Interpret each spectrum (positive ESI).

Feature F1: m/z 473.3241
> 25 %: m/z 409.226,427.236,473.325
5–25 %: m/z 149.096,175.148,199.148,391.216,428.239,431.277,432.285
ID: Ion formula probably C29H45O5+. A better scan would help confirm this. Much of the strong signal is not assigned to this ion. tR 294 s.

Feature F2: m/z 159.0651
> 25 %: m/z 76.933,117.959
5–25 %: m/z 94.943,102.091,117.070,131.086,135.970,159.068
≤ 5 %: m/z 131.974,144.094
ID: Reads as inorganic or metal-containing ion. A better scan would help confirm this. tR 297 s.

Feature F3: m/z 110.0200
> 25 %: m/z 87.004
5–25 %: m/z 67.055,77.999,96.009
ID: Reads as magnesium adduct ion (MgC2H4N3O+). A better scan would help confirm this. tR 301 s.

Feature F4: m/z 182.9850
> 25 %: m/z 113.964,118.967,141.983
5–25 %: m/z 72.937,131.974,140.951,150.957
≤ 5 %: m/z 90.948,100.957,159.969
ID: Reads as inorganic or metal-containing ion. tR 301 s.

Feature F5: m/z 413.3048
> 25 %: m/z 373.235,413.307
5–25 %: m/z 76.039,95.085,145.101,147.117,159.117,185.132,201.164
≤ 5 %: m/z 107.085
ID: Composition C27H41O3+; not identified further. A better scan would help confirm this. Much of the strong signal is not assigned to this ion. tR 302 s.

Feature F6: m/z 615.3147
> 25 %: m/z 202.084 [C10H13NNaO2+],313.151,325.152 [C17H22N2NaO3+]
5–25 %: m/z 146.058 [C7H9NNaO+],190.083 [C9H13NNaO2+],314.154
ID: [M+Na]+ of C33H44N4O6, probably Urobilinogen, CCC1=C(C)C(Cc2[nH]c(Cc3[nH]c(CC4NC(=O)C(C)=C4CC)c(C)c3CCC(=O)O)c(CCC(=O)O)c2C)NC1=O. Likely class: Tetrapyrroles and derivatives. tR 304 s.
Candidates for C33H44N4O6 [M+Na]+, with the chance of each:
  Urobilinogen, CCC1=C(C)C(Cc2[nH]c(Cc3[nH]c(CC4NC(=O)C(C)=C4CC)c(C)c3CCC(=O)O)c(CCC(=O)O)c2C)NC1=O (0.74)
  CCC1=C(C)C(Cc2[nH]c(Cc3[nH]c(CC4NC(=O)C(CC)=C4C)c(C)c3CCC(=O)O)c(CCC(=O)O)c2C)NC1=O (0.08)
  none of these (0.18)

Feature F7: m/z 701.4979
> 25 %: m/z 297.222 [C21H29O+],315.231 [C21H31O2+],333.242 [C21H33O3+]
5–25 %: m/z 255.211 [C19H27+],273.224,316.233,334.244
≤ 5 %: m/z 85.065 [C5H9O+],121.101 [C9H13+],544.213
ID: Ion formula probably C42H69O8+. Likely class: Steroids and steroid derivatives. tR 305 s.

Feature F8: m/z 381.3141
> 25 %: m/z 381.315 [C27H41O+ precursor]
5–25 %: m/z 107.085 [C8H11+],109.101 [C8H13+],127.112 [C8H15O+],145.101 [C11H13+],159.117 [C12H15+],213.164 [C16H21+ (loss of C11H20O)],227.179 [C17H23+ (loss of C10H18O)],253.196 [C19H25+ (loss of C8H16O)],363.304 [C27H39+ (loss of H2O)]
ID: Tentatively CC(C)C(=O)CCC(C)C1C(O)CC2C3CC=C4CC(O)CCC4(C)C3CCC21C or a related isomer (C27H44O3, [M+H-2H2O]+). Likely class: Steroids and steroid derivatives. tR 306 s.
Candidates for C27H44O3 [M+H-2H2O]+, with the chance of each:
  Secalciferol, C=C1CCC(O)CC1=CC=C1CCCC2(C)C1CCC2C(C)CCC(O)C(C)(C)O (0.30)
  CC(C)C(=O)CCC(C)C1C(O)CC2C3CC=C4CC(O)CCC4(C)C3CCC21C (0.08)
  CC(C)C(=O)CCC(C)C1CCC2C3=CCC4CC(O)CCC4(C)C3CC(O)C21C (in silico) (0.03)
  none of these (0.59)

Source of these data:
Organism: Rattus
Acquired on: Q Exactive
Study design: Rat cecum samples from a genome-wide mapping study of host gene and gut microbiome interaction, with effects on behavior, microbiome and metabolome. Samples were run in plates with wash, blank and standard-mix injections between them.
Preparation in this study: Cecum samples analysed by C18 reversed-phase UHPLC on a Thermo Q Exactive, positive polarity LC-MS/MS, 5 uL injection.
Material: cecum
Method: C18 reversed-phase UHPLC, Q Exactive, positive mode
Dataset: SEED - Rat Cecum
